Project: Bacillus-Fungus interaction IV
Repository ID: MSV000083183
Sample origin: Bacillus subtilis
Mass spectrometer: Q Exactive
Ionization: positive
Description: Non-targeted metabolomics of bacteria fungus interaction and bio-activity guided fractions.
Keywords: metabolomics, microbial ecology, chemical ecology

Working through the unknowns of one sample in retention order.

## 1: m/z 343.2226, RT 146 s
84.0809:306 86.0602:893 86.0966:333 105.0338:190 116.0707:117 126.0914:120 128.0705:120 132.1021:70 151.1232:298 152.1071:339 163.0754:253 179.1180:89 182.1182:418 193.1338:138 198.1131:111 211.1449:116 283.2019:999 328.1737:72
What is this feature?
Ion C17H31N2O5+, likely [M+H]+ of C17H30N2O5; structure open.
Assigned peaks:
m/z 283.2019 C15H27N2O3+ loss of C2H4O2
m/z 211.1449 C11H19N2O2+
m/z 198.1131 C10H16NO3+
m/z 193.1338 C11H17N2O+
m/z 182.1182 C10H16NO2+
m/z 179.1180 C10H15N2O+
m/z 163.0754 C10H11O2+
m/z 152.1071 C9H14NO+
m/z 151.1232 C9H15N2+
m/z 132.1021 C6H14NO2+
m/z 128.0705 C6H10NO2+
m/z 126.0914 C7H12NO+
m/z 116.0707 C5H10NO2+
m/z 105.0338 C7H5O+
m/z 86.0966 C5H12N+
m/z 86.0602 C4H8NO+
m/z 84.0809 C5H10N+

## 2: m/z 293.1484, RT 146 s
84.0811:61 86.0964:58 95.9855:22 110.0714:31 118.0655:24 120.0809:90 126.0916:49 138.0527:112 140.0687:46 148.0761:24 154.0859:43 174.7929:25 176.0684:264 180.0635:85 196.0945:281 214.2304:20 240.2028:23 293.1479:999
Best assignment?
Ion C13H22N2NaO4+, likely [M+Na]+ of C13H22N2O4; structure open. Class: Carboxylic acids and derivatives. This scan alone may not settle the call.
Assigned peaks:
m/z 293.1479 precursor
m/z 196.0945 C8H15NNaO3+ loss of C5H7NO
m/z 180.0635 C7H11NNaO3+
m/z 176.0684 C8H11NNaO2+
m/z 154.0859 C8H12NO2+
m/z 148.0761 C9H10NO+
m/z 140.0687 C5H11NNaO2+
m/z 138.0527 C5H9NNaO2+
m/z 126.0916 C7H12NO+
m/z 120.0809 C8H10N+
m/z 118.0655 C8H8N+
m/z 86.0964 C5H12N+
m/z 84.0811 C5H10N+

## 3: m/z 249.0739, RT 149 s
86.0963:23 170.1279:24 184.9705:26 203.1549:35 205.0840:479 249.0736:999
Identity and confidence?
Tentative composition C11H14NaO5+.
Assigned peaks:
m/z 249.0736 precursor
m/z 205.0840 C10H14NaO3+ loss of CO2

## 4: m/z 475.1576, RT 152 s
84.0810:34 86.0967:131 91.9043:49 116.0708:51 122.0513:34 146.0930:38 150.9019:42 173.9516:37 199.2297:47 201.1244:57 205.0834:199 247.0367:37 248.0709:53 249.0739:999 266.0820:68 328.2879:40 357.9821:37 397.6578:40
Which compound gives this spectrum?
By mass alone: 116.0708 C5H10NO2+, 86.0967 C5H12N+. Tentative formulas, best first: C20H31N2O7S2+, score 0.10.

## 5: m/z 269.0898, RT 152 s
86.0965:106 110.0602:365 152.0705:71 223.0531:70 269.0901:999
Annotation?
Tentative composition C13H14N2NaO3+.
Possible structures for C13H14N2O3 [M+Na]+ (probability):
Antineoplaston A10, O=C1CCC(NC(=O)Cc2ccccc2)C(=O)N1 (36%)
none of these (64%)
Assigned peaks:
m/z 269.0901 precursor
m/z 152.0705 C8H10NO2+
m/z 110.0602 C6H8NO+

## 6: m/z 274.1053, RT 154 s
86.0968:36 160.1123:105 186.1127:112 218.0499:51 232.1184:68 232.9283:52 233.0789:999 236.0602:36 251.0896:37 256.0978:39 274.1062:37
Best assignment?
By mass alone: 160.1123 C11H14N+. Tentative formulas, best first: C8H21NO7P+, score 0.22.

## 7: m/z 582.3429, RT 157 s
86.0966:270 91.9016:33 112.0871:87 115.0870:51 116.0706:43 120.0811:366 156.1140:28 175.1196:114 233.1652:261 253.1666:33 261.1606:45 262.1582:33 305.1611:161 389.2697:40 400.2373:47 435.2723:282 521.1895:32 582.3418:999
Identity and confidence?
By mass alone: 120.0811 C8H10N+, 116.0706 C5H10NO2+, 115.0870 C5H11N2O+, 112.0871 C5H10N3+, 86.0966 C5H12N+.

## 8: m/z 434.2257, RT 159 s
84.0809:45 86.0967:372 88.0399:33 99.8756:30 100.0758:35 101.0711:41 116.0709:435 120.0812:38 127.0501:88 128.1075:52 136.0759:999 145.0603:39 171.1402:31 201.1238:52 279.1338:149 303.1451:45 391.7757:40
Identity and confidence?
By mass alone: 136.0759 C8H10NO+, 128.1075 C7H14NO+, 127.0501 C5H7N2O2+, 116.0709 C5H10NO2+, 86.0967 C5H12N+.
